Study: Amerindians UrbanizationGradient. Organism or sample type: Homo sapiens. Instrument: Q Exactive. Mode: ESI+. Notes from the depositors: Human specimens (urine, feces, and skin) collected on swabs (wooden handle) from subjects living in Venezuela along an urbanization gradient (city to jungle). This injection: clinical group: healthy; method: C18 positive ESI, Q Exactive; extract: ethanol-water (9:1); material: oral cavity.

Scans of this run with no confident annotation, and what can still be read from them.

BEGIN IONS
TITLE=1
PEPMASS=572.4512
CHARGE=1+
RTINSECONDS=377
57.0704 40 C4H9+
71.0859 34 C5H11+
81.0701 42 C6H9+
91.0543 37 C7H7+
95.0856 50 C7H11+
99.0442 72 C5H7O2+
109.1012 31 C8H13+
165.0912 48 C10H13O2+
179.1069 33 C11H15O2+
183.1017 39 C10H15O3+
207.1018 100 C12H15O3+
225.1125 36 C12H17O4+
317.1728 35
537.4145 29 C32H57O6+ (loss of H2O + NH3)
END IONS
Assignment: Best ion formula, uncertain: C32H62NO7+. Estimated probability 0.78.

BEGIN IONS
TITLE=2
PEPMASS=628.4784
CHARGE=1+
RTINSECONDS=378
81.0701 30 C6H9+
95.0856 21 C7H11+
99.0442 20 C5H7O2+
109.0649 19 C7H9O+
123.0804 17
149.0964 33 C10H13O+
165.0912 21 C10H13O2+
167.1068 46 C10H15O2+
183.1017 38 C10H15O3+
229.1068 13 C11H17O5+
273.1480 17 C17H21O3+
291.1588 100 C17H23O4+
309.1692 28 C17H25O5+
575.4301 15 C35H59O6+ (loss of 2 H2O + NH3)
END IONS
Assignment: Best ion formula, uncertain: C35H66NO8+. Estimated probability 0.64.

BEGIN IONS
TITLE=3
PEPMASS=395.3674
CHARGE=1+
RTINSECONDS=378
57.0704 26 C4H9+
69.0703 22 C5H9+
71.0859 26 C5H11+
81.0701 65 C6H9+
95.0856 35 C7H11+
97.1013 20 C7H13+
107.0856 21 C8H11+
109.1013 22 C8H13+
133.1012 45
145.1013 62 C11H13+
147.1169 37 C11H15+
159.1170 61 C12H15+
173.1326 20 C13H17+
395.3682 100 C29H47+ (precursor)
END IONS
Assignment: Likely formula C29H50O2 ([M+H-2H2O]+, ion C29H47+). Estimated probability 0.86.

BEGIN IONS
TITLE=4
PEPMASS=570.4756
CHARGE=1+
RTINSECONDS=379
81.0701 82 C6H9+
87.0442 39 C4H7O2+
93.0700 40 C7H9+
95.0856 69 C7H11+
101.0599 35 C5H9O2+
109.1014 44 C8H13+
135.1169 41 C10H15+
151.1120 100 C10H15O+
153.1275 68 C10H17O+
191.1069 41 C12H15O2+
209.1175 37 C12H17O3+
261.1853 49 C17H25O2+
279.1955 93 C17H27O3+
297.2057 36 C17H29O4+
END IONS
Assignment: Best ion formula, uncertain: C33H64NO6+. Estimated probability 0.69.

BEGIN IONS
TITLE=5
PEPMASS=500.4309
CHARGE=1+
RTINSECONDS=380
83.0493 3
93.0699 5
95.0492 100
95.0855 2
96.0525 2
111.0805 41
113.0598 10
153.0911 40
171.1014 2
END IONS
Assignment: Formula candidates: C29H58NO5+ (92% of fragment height). Assuming C29H58NO5+: main product ions: 153.0911 C9H13O2+, 113.0598 C6H9O2+, 111.0805 C7H11O+, 95.0492 C6H7O+, 93.0699 C7H9+. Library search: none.

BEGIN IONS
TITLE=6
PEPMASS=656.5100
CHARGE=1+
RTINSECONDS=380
81.0701 83 C6H9+
95.0493 70 C6H7O+
95.0856 84 C7H11+
97.0649 44 C6H9O+
99.0441 100 C5H7O2+
107.0856 46 C8H11+
109.0650 45 C7H9O+
109.1012 51 C8H13+
149.0962 61 C10H13O+
165.0913 44 C10H13O2+
167.1068 49 C10H15O2+
183.1018 53 C10H15O3+
291.1592 82 C17H23O4+
309.1696 45 C17H25O5+
END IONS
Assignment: Tentatively Squamostatin-A, CCCCCCC(O)CCCC(O)C1CCC(C(O)CCC(O)C2CCC(CCCCCCCCCC3=CC(C)OC3=O)O2)O1 or a related isomer (C37H66O8, [M+NH4]+). Likely class: Fatty Acyls. Estimated probability 0.51.

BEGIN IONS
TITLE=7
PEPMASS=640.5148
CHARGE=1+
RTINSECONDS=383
81.0701 75 C6H9+
93.0699 45 C7H9+
95.0857 71 C7H11+
99.0443 53 C5H7O2+
107.0857 45 C8H11+
109.0651 48 C7H9O+
111.0806 59 C7H11O+
149.0962 85 C10H13O+
153.0912 100 C9H13O2+
165.0913 51 C10H13O2+
167.1069 72 C10H15O2+
183.1019 65 C10H15O3+
293.1743 61 C17H25O4+
293.2106 38 C18H29O3+
END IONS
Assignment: Likely formula C37H66O7 ([M+NH4]+, ion C37H70NO7+). A better scan would help confirm this. Estimated probability 0.78.

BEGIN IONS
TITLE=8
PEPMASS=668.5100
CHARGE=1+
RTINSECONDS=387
81.0701 47 C6H9+
93.0701 32 C7H9+
95.0857 41 C7H11+
99.0440 46 C5H7O2+
107.0855 49 C8H11+
109.0649 36 C7H9O+
125.0963 34
149.0964 63 C10H13O+
151.1120 43 C10H15O+
167.1070 58 C10H15O2+
183.1019 33 C10H15O3+
295.1539 40 C16H23O5+
359.2225 57 C22H31O4+
377.2326 100
END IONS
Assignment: Likely formula C38H66O8 ([M+NH4]+, ion C38H70NO8+). Estimated probability 0.77.

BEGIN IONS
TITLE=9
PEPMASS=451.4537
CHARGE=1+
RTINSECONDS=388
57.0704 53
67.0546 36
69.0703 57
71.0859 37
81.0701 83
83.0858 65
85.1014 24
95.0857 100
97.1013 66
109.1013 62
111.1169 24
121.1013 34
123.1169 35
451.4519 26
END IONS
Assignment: Formula candidates: C30H59O2+ (97% of fragment height). Assuming C30H59O2+: main product ions: 123.1169 C9H15+, 111.1169 C8H15+, 109.1013 C8H13+, 97.1013 C7H13+, 95.0857 C7H11+, 85.1014 C6H13+, 83.0858 C6H11+, 81.0701 C6H9+, 71.0859 C5H11+, 69.0703 C5H9+, 67.0546 C5H7+, 57.0704 C4H9+. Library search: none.

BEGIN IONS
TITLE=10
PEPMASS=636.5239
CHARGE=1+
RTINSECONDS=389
57.0704 13 C4H9+
81.0701 20 C6H9+
83.0857 15 C6H11+
87.0442 17 C4H7O2+
89.0598 16
95.0855 21 C7H11+
97.1014 13 C7H13+
159.1172 26 C12H15+
183.1017 15 C10H15O3+
189.1122 26 C9H17O4+
381.3734 16 C25H49O2+
395.3678 100
396.3703 15
413.3780 49 C29H49O+
END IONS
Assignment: Best ion formula, uncertain: C38H70NO6+. Estimated probability 0.81.

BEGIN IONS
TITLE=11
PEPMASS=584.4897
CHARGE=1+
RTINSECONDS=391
57.0704 28 C4H9+
71.0859 29 C5H11+
81.0701 61 C6H9+
87.0442 98 C4H7O2+
95.0491 27 C6H7O+
95.0857 46 C7H11+
99.0442 36 C5H7O2+
153.0909 31 C9H13O2+
191.1065 42 C12H15O2+
209.1177 29 C12H17O3+
397.3467 25
409.3678 73 C26H49O3+
411.3622 100
465.3933 25 C29H53O4+
END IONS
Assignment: Best ion formula, uncertain: C34H66NO6+. Estimated probability 0.51.

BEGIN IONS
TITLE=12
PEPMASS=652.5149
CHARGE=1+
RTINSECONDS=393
109.0648 29 C7H9O+
111.0805 39 C7H11O+
125.0962 33
139.0753 41 C8H11O2+
141.0910 42 C8H13O2+
151.1120 65 C10H15O+
153.0911 100 C9H13O2+
209.1174 51 C12H17O3+
223.1329 48 C13H19O3+
267.1589 51 C15H23O4+
279.1587 54 C16H23O4+
297.1692 74 C16H25O5+
343.2270 36 C22H31O3+
361.2378 95
END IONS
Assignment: Likely formula C38H66O7 ([M+NH4]+, ion C38H70NO7+). Estimated probability 0.72.

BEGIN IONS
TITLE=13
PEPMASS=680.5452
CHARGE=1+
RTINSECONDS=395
81.0702 89 C6H9+
93.0700 52 C7H9+
95.0856 80 C7H11+
99.0443 55 C5H7O2+
109.0648 56 C7H9O+
109.1011 50 C8H13+
119.0855 61 C9H11+
127.0754 93 C7H11O2+
133.1015 60
149.0962 52 C10H13O+
151.1121 100 C10H15O+
157.1017 62 C12H13+
221.1540 85 C14H21O2+
239.1649 77 C14H23O3+
END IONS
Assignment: Best ion formula, uncertain: C40H74NO7+. This ion alone may not settle the call. Estimated probability 0.64.

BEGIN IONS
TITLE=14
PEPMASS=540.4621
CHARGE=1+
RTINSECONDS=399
55.0548 12 C4H7+
85.0650 29 C5H9O+
99.0442 100 C5H7O2+
101.0598 39 C5H9O2+
113.0598 32 C6H9O2+
129.0547 15 C6H9O3+
133.1013 46
147.1170 18 C11H15+
151.1119 13 C10H15O+
157.1014 14 C12H13+
165.1277 11 C11H17O+
175.1119 55 C12H15O+
193.1225 78 C12H17O2+
211.1331 84 C12H19O3+
END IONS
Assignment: Best ion formula, uncertain: C32H62NO5+. Estimated probability 0.58.

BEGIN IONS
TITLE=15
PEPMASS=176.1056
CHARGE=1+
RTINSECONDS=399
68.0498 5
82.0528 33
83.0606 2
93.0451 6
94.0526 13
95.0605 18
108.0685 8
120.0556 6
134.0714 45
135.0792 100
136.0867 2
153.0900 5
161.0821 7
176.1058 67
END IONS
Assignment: Fragments with one fitting formula: 68.0498 C4H6N+. No formula scored well. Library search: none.
